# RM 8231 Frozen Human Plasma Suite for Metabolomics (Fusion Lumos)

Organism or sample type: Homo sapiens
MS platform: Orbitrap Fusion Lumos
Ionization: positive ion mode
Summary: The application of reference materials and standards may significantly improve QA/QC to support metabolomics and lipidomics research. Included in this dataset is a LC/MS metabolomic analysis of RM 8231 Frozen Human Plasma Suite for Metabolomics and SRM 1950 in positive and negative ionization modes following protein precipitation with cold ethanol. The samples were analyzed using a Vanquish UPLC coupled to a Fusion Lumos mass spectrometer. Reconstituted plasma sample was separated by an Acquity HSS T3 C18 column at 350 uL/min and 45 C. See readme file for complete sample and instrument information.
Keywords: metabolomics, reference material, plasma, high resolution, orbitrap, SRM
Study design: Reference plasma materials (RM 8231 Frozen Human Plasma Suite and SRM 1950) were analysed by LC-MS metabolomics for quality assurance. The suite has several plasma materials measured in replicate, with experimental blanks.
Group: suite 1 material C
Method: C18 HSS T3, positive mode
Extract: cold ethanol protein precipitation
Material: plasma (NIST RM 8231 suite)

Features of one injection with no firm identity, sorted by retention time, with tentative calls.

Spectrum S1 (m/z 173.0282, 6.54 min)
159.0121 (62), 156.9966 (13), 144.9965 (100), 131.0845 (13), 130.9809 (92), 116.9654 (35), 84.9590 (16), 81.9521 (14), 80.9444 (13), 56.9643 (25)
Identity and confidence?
Likely inorganic or metal-containing ion. A better scan would help confirm this. (p = 0.78)

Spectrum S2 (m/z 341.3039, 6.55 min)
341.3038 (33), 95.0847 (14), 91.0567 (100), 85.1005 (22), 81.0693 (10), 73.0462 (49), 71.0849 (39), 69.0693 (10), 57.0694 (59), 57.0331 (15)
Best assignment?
The ion is C21H41O3+.

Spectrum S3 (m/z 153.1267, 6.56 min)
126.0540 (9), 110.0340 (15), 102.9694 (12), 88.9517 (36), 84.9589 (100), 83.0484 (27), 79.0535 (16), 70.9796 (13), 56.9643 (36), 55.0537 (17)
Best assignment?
Ion C10H17O+, likely [M+H]+ of C10H16O; structure open. Some main peaks are unassigned, so the spectrum may be mixed.

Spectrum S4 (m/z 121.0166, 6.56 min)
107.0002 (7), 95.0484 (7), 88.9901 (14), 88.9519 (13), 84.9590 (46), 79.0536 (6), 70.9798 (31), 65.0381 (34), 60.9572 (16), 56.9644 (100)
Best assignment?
Likely calcium adduct ion: CaC2H9O3+. (p = 0.84)

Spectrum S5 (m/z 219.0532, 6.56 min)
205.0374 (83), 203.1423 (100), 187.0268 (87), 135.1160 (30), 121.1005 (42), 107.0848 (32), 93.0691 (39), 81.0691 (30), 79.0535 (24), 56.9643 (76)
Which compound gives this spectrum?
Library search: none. No confident formula. Mass differences fit CH4O to 187.0268. Small ions: 81.0691 C6H9+, 79.0535 C6H7+.

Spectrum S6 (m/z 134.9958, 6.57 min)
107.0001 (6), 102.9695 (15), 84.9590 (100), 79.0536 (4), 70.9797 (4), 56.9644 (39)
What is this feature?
Likely calcium adduct ion: CaC2H7O4+. (p = 0.78)

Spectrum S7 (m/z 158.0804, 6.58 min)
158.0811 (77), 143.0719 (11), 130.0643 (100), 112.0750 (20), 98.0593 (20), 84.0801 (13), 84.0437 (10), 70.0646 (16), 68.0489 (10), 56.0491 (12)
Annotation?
The ion is C7H12NO3+.

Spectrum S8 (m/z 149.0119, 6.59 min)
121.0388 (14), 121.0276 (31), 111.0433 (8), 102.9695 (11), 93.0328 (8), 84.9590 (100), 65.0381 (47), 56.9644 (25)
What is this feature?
Likely iron adduct ion: FeCH9N4O+. A better scan would help confirm this. (p = 0.95)

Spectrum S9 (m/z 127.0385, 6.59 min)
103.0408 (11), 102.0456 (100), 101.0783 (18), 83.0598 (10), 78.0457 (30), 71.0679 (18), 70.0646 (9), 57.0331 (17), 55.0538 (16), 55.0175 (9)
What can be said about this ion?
The ion is C6H7O3+. A better scan would help confirm this. Some main peaks are unassigned, so the spectrum may be mixed.

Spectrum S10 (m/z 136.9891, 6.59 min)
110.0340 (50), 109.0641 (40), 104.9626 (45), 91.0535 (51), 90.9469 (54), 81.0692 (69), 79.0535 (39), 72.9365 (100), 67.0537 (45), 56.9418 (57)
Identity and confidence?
Likely iron adduct ion: FeC2H9O3+. (p = 0.97)

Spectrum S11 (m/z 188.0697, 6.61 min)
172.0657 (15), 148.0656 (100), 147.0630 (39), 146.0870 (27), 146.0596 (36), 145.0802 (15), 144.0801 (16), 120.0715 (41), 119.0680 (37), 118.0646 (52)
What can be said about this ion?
The ion is C11H10NO2+. Some main peaks are unassigned, so the spectrum may be mixed.

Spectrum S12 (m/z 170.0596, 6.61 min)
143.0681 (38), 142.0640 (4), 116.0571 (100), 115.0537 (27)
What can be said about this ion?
Ion formula probably C11H8NO+. Some main peaks are unassigned, so the spectrum may be mixed.

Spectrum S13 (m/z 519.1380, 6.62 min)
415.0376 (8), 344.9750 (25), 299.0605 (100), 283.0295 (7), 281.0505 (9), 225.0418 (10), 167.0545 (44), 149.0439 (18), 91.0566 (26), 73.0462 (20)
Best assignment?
Likely siloxane background ion. (p = 0.95)

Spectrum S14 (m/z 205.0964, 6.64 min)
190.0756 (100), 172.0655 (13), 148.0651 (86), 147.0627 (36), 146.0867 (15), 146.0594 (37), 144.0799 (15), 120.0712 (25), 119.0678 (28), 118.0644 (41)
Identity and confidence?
The ion is C11H13N2O2+. Some main peaks are unassigned, so the spectrum may be mixed.

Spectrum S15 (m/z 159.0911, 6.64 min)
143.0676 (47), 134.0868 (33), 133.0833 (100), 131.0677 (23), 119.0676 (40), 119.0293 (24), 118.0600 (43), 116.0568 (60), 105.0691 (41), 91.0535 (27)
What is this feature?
The ion is C10H11N2+. A better scan would help confirm this. Some main peaks are unassigned, so the spectrum may be mixed.

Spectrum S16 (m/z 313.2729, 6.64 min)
313.2727 (30, C19H37O3+ (precursor)), 299.0605 (29), 95.0848 (28, C7H11+), 85.1004 (29, C6H13+), 83.0849 (17, C6H11+), 81.0692 (17, C6H9+), 71.0850 (55, C5H11+), 69.0693 (15, C5H9+), 57.0695 (100, C4H9+), 57.0331 (35, C3H5O+)
Best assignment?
Tentatively the lipid MG 16:0 (C19H38O4, [M+H-H2O]+). (p = 0.63)

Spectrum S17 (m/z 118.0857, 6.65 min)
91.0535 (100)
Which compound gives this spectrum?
Ion formula probably C5H12NO2+.

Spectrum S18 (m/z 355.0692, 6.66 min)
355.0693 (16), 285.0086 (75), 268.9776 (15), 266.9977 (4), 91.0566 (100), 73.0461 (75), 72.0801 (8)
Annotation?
Likely siloxane background ion. (p = 0.95)

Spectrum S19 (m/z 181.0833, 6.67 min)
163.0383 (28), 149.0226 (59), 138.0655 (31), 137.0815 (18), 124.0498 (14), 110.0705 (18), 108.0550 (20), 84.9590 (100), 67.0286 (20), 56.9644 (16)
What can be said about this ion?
Ion formula probably C8H14NaO3+. The call may need more than this one scan. Some main peaks are unassigned, so the spectrum may be mixed.

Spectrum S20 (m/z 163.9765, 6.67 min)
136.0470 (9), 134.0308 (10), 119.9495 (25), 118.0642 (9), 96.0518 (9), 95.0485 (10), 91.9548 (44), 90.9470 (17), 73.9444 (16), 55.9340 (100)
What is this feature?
Likely inorganic or metal-containing ion. (p = 0.80)

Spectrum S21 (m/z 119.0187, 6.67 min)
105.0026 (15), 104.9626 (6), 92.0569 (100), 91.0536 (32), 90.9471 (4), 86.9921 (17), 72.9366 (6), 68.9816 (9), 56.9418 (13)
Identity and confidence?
Likely magnesium adduct ion: MgC2H7O4+. A better scan would help confirm this. (p = 0.85)

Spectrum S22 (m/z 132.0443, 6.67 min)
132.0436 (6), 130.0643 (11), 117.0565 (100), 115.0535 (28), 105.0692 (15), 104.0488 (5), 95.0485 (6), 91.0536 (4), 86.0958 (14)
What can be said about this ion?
Ion formula probably C8H6NO+. May be an in-source fragment. Some main peaks are unassigned, so the spectrum may be mixed.

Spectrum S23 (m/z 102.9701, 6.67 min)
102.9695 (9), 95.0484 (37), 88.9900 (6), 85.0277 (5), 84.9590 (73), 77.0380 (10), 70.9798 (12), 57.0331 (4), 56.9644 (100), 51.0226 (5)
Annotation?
Likely calcium adduct ion: CaCH3O3+. (p = 0.91)

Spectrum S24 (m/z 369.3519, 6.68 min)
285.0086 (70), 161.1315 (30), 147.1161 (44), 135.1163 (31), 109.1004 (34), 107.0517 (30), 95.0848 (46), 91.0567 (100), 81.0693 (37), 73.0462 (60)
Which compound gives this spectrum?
Likely siloxane background ion. A better scan would help confirm this. (p = 0.81)

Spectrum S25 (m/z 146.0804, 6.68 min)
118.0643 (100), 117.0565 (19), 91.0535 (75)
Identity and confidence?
Ion formula probably C6H12NO3+. A better scan would help confirm this. Some main peaks are unassigned, so the spectrum may be mixed.

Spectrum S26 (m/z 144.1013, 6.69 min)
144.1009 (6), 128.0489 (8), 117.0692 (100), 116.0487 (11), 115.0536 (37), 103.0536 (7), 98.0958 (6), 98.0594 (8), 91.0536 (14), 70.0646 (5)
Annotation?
The ion is C7H14NO2+. A better scan would help confirm this.

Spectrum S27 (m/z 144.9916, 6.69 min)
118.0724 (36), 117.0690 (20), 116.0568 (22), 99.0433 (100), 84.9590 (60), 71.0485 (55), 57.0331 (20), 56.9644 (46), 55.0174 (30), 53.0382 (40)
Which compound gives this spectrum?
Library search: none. No confident formula.

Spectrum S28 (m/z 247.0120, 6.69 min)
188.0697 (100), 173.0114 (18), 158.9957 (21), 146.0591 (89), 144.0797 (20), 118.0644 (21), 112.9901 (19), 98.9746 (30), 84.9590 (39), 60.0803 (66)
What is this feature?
Likely calcium adduct ion: CaC8H10NO4Na+. (p = 0.58)

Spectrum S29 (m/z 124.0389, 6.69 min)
124.0385 (77, C6H6NO2+ (precursor)), 112.0385 (100), 97.0471 (9), 96.0437 (81, C5H6NO+), 81.0522 (43), 80.0489 (30, C5H6N+), 79.0536 (9), 78.0332 (11, C5H4N+), 68.0490 (20, C4H6N+), 59.9298 (16)
What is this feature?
Ion C6H6NO2+, likely [M+H]+ of C6H5NO2; structure open. (p = 0.80)

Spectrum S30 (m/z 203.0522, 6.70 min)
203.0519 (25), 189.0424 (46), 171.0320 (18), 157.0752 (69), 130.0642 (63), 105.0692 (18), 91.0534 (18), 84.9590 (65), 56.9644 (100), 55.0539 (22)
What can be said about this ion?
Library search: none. No confident formula. Small ions: 157.0752 C10H9N2+, 130.0642 C9H8N+, 105.0692 C8H9+, 91.0534 C7H7+. Possible markers: 130.0642 (indole methylene), 91.0534 (benzyl or tropylium).

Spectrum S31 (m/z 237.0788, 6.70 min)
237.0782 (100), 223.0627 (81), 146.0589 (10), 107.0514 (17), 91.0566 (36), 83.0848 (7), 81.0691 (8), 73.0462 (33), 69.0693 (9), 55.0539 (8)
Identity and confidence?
Likely siloxane background ion. (p = 0.95)

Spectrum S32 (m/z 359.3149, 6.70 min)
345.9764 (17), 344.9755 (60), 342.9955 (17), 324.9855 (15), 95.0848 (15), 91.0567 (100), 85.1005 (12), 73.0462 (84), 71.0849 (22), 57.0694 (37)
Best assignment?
The ion is C21H43O4+. Some main peaks are unassigned, so the spectrum may be mixed.

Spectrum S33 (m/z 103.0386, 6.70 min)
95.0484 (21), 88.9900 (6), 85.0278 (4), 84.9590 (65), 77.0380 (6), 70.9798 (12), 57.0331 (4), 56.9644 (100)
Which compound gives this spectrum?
Ion formula probably C4H7O3+. The call may need more than this one scan. Some main peaks are unassigned, so the spectrum may be mixed.

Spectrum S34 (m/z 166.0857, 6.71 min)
166.0854 (18, C9H12NO2+ (precursor)), 148.0749 (6, C9H10NO+), 120.0800 (100, C8H10N+), 120.0195 (5), 119.9597 (10), 108.0435 (6, C6H6NO+), 106.0034 (5), 103.0535 (17, C8H7+), 101.9491 (23), 93.0694 (5, C7H9+)
Which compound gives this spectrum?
[M+H]+ of C9H11NO2; best candidate, uncertain: Phenylalanine, NC(Cc1ccccc1)C(=O)O. (p = 0.59).
Ranked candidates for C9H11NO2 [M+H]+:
  Phenylalanine, NC(Cc1ccccc1)C(=O)O: 0.59
  not listed: 0.41
